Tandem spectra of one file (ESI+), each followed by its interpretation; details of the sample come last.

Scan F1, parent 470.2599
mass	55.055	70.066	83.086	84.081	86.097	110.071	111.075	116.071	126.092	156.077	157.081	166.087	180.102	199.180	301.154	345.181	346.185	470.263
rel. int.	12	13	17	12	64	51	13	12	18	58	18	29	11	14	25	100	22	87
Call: Tentative composition C20H40NO11+. The call may need more than this one scan. tR 185 s.

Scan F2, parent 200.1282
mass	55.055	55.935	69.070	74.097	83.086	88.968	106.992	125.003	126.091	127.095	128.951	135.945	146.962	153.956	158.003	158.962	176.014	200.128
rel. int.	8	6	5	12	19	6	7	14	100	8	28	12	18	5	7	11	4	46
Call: Likely formula C10H17NO3 ([M+H]+, ion C10H18NO3+). tR 170 s.
Fragment ions: m/z 55.055 C4H7+ | m/z 69.070 C5H9+ | m/z 74.097 C4H12N+ | m/z 83.086 C6H11+ | m/z 126.091 C7H12NO+ (C3H6O2 lost) | m/z 200.128 C10H18NO3+ precursor

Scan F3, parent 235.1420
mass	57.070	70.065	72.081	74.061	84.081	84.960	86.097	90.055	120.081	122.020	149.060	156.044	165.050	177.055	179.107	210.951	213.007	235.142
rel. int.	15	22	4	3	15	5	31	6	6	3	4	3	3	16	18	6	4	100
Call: Tentative composition C11H20N2NaO2+. Another ion of the same compound would help confirm this. tR 85 s.
Fragment ions: m/z 57.070 C4H9+ | m/z 70.065 C4H8N+ | m/z 72.081 C4H10N+ | m/z 74.061 C3H8NO+ | m/z 84.081 C5H10N+ | m/z 86.097 C5H12N+ | m/z 90.055 C3H8NO2+ | m/z 120.081 C8H10N+ | m/z 179.107 C11H15O2+ (H5N2Na lost) | m/z 235.142 C11H20N2NaO2+ precursor

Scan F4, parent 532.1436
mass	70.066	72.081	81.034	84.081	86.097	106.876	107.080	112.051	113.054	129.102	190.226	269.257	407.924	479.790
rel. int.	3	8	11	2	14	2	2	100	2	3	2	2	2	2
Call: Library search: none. No confident formula. Low-mass fragments fit 112.051 C4H6N3O+, 86.097 C5H12N+, 81.034 C5H5O+, 72.081 C4H10N+. tR 58 s.

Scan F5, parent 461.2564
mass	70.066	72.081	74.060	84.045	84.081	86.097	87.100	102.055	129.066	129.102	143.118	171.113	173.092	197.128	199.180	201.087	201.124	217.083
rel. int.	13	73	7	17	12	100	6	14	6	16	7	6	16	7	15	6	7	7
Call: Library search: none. No confident formula. Low-mass fragments fit 173.092 C7H13N2O3+, 143.118 C7H15N2O+, 129.102 C6H13N2O+, 129.066 C5H9N2O2+, 102.055 C4H8NO2+, 86.097 C5H12N+, 84.081 C5H10N+, 84.045 C4H6NO+, 74.060 C3H8NO+, 72.081 C4H10N+, 70.066 C4H8N+. tR 86 s.

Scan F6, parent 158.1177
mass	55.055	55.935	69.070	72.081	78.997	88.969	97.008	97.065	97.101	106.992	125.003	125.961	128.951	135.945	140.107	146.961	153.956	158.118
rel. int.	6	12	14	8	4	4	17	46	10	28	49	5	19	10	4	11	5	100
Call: Likely formula C8H15NO2 ([M+H]+, ion C8H16NO2+). tR 112 s.

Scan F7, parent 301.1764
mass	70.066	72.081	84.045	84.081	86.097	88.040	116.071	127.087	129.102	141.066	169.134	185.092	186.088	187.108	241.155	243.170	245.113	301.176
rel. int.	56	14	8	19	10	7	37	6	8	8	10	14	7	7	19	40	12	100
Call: Tentative composition C14H25N2O5+. tR 23 s.
Fragment ions: m/z 70.066 C4H8N+ | m/z 72.081 C4H10N+ | m/z 84.045 C4H6NO+ | m/z 84.081 C5H10N+ | m/z 86.097 C5H12N+ | m/z 88.040 C3H6NO2+ | m/z 116.071 C5H10NO2+ | m/z 127.087 C6H11N2O+ | m/z 129.102 C6H13N2O+ | m/z 141.066 C6H9N2O2+ | m/z 169.134 C9H17N2O+ | m/z 185.092 C8H13N2O3+ | m/z 187.108 C8H15N2O3+ | m/z 241.155 C12H21N2O3+ (C2H4O2 lost) | m/z 243.170 C12H23N2O3+ (C2H2O2 lost) | m/z 245.113 C10H17N2O5+ (C4H8 lost) | m/z 301.176 C14H25N2O5+ precursor

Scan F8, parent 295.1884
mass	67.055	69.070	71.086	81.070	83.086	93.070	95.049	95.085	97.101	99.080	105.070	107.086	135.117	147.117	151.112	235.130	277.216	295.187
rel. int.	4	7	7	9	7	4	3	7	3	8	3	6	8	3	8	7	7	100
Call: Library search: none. No confident formula. Low-mass fragments fit 147.117 C11H15+, 135.117 C10H15+, 105.070 C8H9+, 97.101 C7H13+, 95.085 C7H11+, 93.070 C7H9+, 83.086 C6H11+, 81.070 C6H9+, 71.086 C5H11+, 69.070 C5H9+, 67.055 C5H7+. tR 178 s.

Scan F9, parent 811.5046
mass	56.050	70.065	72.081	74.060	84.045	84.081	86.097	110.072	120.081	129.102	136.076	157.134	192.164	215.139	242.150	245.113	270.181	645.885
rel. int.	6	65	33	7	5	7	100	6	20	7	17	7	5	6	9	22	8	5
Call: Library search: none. No confident formula. Low-mass fragments fit 136.076 C8H10NO+, 120.081 C8H10N+, 86.097 C5H12N+, 84.081 C5H10N+, 84.045 C4H6NO+, 74.060 C3H8NO+, 72.081 C4H10N+, 70.065 C4H8N+, 56.050 C3H6N+. tR 179 s.

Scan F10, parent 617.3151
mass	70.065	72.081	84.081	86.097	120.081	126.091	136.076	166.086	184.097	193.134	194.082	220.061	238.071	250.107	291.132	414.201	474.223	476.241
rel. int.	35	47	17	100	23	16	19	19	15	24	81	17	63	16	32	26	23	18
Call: Tentative composition C26H45N6O11+. The call may need more than this one scan. tR 190 s.
Fragment ions: m/z 70.065 C4H8N+ | m/z 72.081 C4H10N+ | m/z 84.081 C5H10N+ | m/z 86.097 C5H12N+ | m/z 120.081 C8H10N+ | m/z 126.091 C7H12NO+ | m/z 136.076 C8H10NO+ | m/z 166.086 C9H12NO2+ | m/z 184.097 C9H14NO3+ | m/z 193.134 C11H17N2O+ | m/z 194.082 C10H12NO3+ | m/z 220.061 C11H10NO4+ | m/z 238.071 C11H12NO5+ | m/z 250.107 C13H16NO4+ | m/z 414.201 C19H30N2O8+• | m/z 474.223 C24H32N3O7+ | m/z 476.241 C24H34N3O7+

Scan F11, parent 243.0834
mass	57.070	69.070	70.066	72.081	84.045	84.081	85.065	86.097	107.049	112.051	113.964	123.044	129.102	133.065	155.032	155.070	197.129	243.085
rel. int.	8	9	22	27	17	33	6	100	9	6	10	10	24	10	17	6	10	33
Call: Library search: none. No confident formula. Low-mass fragments fit 107.049 C7H7O+, 85.065 C5H9O+, 69.070 C5H9+, 57.070 C4H9+. tR 77 s.

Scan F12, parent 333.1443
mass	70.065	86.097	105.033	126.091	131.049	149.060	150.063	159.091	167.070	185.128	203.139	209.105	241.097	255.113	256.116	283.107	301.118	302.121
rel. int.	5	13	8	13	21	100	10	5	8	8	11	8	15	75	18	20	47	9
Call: Likely formula C17H20N2O5 ([M+H]+, ion C17H21N2O5+). This scan alone may not settle the call. tR 180 s.
Fragment ions: m/z 70.065 C4H8N+ | m/z 86.097 C5H12N+ | m/z 105.033 C7H5O+ | m/z 126.091 C7H12NO+ | m/z 131.049 C9H7O+ | m/z 149.060 C9H9O2+ | m/z 159.091 C10H11N2+ | m/z 167.070 C9H11O3+ | m/z 185.128 C9H17N2O2+ | m/z 241.097 C14H13N2O2+ (C3H8O3 lost) | m/z 255.113 C15H15N2O2+ (C2H6O3 lost) | m/z 283.107 C16H15N2O3+ (CH6O2 lost) | m/z 301.118 C16H17N2O4+ (CH4O lost)

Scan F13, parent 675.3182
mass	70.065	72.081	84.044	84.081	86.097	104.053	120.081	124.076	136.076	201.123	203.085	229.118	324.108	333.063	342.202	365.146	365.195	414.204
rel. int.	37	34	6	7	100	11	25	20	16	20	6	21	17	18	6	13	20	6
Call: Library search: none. No confident formula. Low-mass fragments fit 136.076 C8H10NO+, 124.076 C7H10NO+, 120.081 C8H10N+, 86.097 C5H12N+, 84.081 C5H10N+, 84.044 C4H6NO+, 72.081 C4H10N+, 70.065 C4H8N+. tR 186 s.

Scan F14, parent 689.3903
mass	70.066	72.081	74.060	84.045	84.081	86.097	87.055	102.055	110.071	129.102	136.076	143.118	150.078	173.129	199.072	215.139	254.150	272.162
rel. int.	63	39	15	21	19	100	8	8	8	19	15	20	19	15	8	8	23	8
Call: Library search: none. No confident formula. Low-mass fragments fit 143.118 C7H15N2O+, 136.076 C8H10NO+, 110.071 C5H8N3+, 102.055 C4H8NO2+, 87.055 C3H7N2O+, 86.097 C5H12N+, 84.081 C5H10N+, 84.045 C4H6NO+, 74.060 C3H8NO+, 72.081 C4H10N+, 70.066 C4H8N+. tR 130 s.

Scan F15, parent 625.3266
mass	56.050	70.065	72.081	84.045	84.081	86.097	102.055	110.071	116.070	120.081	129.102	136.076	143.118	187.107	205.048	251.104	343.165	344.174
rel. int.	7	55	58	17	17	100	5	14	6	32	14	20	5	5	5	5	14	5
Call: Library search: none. No confident formula. Low-mass fragments fit 120.081 C8H10N+, 116.070 C5H10NO2+, 102.055 C4H8NO2+, 86.097 C5H12N+, 84.081 C5H10N+, 84.045 C4H6NO+, 72.081 C4H10N+, 70.065 C4H8N+, 56.050 C3H6N+. tR 169 s.

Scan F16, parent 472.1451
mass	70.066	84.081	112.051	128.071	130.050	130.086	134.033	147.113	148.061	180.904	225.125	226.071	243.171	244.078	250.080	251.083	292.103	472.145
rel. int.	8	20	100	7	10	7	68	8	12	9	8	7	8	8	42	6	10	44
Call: Likely formula C17H31N5O4S2 ([M+K]+, ion C17H31KN5O4S2+). Another ion of the same compound would help confirm this. tR 17 s.
Fragment ions: m/z 70.066 C4H8N+ | m/z 84.081 C5H10N+ | m/z 112.051 C4H6N3O+ | m/z 128.071 C6H10NO2+ | m/z 130.050 C5H8NO3+ | m/z 130.086 C6H12NO2+ | m/z 147.113 C6H15N2O2+ | m/z 148.061 C5H10NO4+ | m/z 225.125 C11H22KO2+ | m/z 226.071 C6H13KN5O2+ | m/z 243.171 C12H23N2O3+ | m/z 250.080 C7H16N5OS2+ | m/z 472.145 C17H31KN5O4S2+ precursor

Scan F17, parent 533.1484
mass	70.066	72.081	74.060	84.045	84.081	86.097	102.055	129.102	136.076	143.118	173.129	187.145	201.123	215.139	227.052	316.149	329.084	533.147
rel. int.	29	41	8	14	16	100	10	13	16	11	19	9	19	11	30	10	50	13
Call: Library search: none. No confident formula. Low-mass fragments fit 143.118 C7H15N2O+, 136.076 C8H10NO+, 129.102 C6H13N2O+, 102.055 C4H8NO2+, 86.097 C5H12N+, 84.081 C5H10N+, 84.045 C4H6NO+, 74.060 C3H8NO+, 72.081 C4H10N+, 70.066 C4H8N+. tR 126 s.

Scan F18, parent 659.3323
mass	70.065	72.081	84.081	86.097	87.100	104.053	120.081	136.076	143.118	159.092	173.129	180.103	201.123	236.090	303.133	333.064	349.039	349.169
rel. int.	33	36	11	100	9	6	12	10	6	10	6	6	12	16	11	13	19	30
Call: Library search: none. No confident formula. Low-mass fragments fit 173.129 C8H17N2O2+, 159.092 C10H11N2+, 143.118 C7H15N2O+, 136.076 C8H10NO+, 120.081 C8H10N+, 86.097 C5H12N+, 84.081 C5H10N+, 72.081 C4H10N+, 70.065 C4H8N+. tR 186 s.

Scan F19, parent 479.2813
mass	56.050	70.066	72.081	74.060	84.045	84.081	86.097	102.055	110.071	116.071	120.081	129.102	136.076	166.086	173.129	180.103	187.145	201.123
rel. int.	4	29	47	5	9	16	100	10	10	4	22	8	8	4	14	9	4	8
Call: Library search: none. No confident formula. Low-mass fragments fit 136.076 C8H10NO+, 129.102 C6H13N2O+, 120.081 C8H10N+, 110.071 C5H8N3+, 102.055 C4H8NO2+, 86.097 C5H12N+, 84.081 C5H10N+, 84.045 C4H6NO+, 72.081 C4H10N+, 70.066 C4H8N+. tR 166 s.

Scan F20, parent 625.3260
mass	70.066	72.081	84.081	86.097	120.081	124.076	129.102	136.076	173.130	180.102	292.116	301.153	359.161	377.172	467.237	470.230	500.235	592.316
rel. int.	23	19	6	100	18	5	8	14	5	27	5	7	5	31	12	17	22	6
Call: Likely formula C33H44N4O8 ([M+H]+, ion C33H45N4O8+). tR 192 s.
Fragment ions: m/z 70.066 C4H8N+ | m/z 72.081 C4H10N+ | m/z 84.081 C5H10N+ | m/z 86.097 C5H12N+ | m/z 120.081 C8H10N+ | m/z 124.076 C7H10NO+ | m/z 129.102 C6H13N2O+ | m/z 136.076 C8H10NO+ | m/z 180.102 C10H14NO2+ | m/z 359.161 C19H23N2O5+ | m/z 377.172 C19H25N2O6+ | m/z 467.237 C23H35N2O8+ | m/z 470.230 C25H32N3O6+

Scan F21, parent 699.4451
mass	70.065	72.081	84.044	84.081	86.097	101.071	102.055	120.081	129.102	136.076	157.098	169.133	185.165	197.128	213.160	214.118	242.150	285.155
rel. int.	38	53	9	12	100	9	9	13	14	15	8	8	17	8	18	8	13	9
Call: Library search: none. No confident formula. Low-mass fragments fit 157.098 C7H13N2O2+, 136.076 C8H10NO+, 129.102 C6H13N2O+, 120.081 C8H10N+, 102.055 C4H8NO2+, 101.071 C4H9N2O+, 86.097 C5H12N+, 84.081 C5H10N+, 84.044 C4H6NO+, 72.081 C4H10N+, 70.065 C4H8N+. tR 160 s.

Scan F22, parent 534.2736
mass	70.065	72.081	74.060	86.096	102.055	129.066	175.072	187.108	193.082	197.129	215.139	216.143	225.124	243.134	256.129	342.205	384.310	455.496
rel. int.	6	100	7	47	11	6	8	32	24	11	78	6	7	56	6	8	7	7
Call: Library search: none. No confident formula. Low-mass fragments fit 129.066 C5H9N2O2+, 102.055 C4H8NO2+, 86.096 C5H12N+, 74.060 C3H8NO+, 72.081 C4H10N+, 70.065 C4H8N+. tR 67 s.

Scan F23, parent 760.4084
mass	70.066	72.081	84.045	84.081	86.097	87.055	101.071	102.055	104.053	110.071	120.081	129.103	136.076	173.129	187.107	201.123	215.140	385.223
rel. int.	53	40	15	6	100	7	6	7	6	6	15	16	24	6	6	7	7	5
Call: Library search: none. No confident formula. Low-mass fragments fit 136.076 C8H10NO+, 129.103 C6H13N2O+, 120.081 C8H10N+, 110.071 C5H8N3+, 102.055 C4H8NO2+, 101.071 C4H9N2O+, 87.055 C3H7N2O+, 86.097 C5H12N+, 84.081 C5H10N+, 84.045 C4H6NO+, 72.081 C4H10N+, 70.066 C4H8N+. tR 157 s.

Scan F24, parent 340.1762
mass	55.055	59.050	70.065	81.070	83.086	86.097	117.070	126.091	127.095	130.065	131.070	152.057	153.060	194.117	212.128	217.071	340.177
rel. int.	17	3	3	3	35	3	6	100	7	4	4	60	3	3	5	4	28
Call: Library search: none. No confident formula. Low-mass fragments fit 126.091 C7H12NO+, 117.070 C9H9+, 83.086 C6H11+, 55.055 C4H7+. tR 177 s.

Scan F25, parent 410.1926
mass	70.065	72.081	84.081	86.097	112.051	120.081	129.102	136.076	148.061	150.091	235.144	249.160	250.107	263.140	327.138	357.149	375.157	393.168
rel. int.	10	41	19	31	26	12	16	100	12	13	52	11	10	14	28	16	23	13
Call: Likely formula C19H27N3O7 ([M+H]+, ion C19H28N3O7+). tR 39 s.
Chance of each structure for C19H27N3O7 [M+H]+: Val-Tyr-Glu, CC(C)C(N)C(=O)NC(Cc1ccc(O)cc1)C(=O)NC(CCC(=O)O)C(=O)O: 14% | Tyr-Val-Glu, CC(C)C(NC(=O)C(N)Cc1ccc(O)cc1)C(=O)NC(CCC(=O)O)C(=O)O: 3% | other: 83%
Fragment ions: m/z 70.065 C4H8N+ | m/z 72.081 C4H10N+ | m/z 84.081 C5H10N+ | m/z 86.097 C5H12N+ | m/z 112.051 C4H6N3O+ | m/z 120.081 C8H10N+ | m/z 129.102 C6H13N2O+ | m/z 136.076 C8H10NO+ | m/z 148.061 C5H10NO4+ | m/z 150.091 C9H12NO+ | m/z 235.144 C13H19N2O2+ | m/z 249.160 C14H21N2O2+ | m/z 250.107 C13H16NO4+ | m/z 263.140 C14H19N2O3+ | m/z 375.157 C19H23N2O6+ (H2O + NH3 lost) | m/z 393.168 C19H25N2O7+ (NH3 lost)

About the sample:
Organism or sample type: Mus musculus
Mass spectrometer: Q Exactive
Material: feces
Method: C18 UHPLC, Q Exactive, positive mode
Strain: C57BL/6N
Title: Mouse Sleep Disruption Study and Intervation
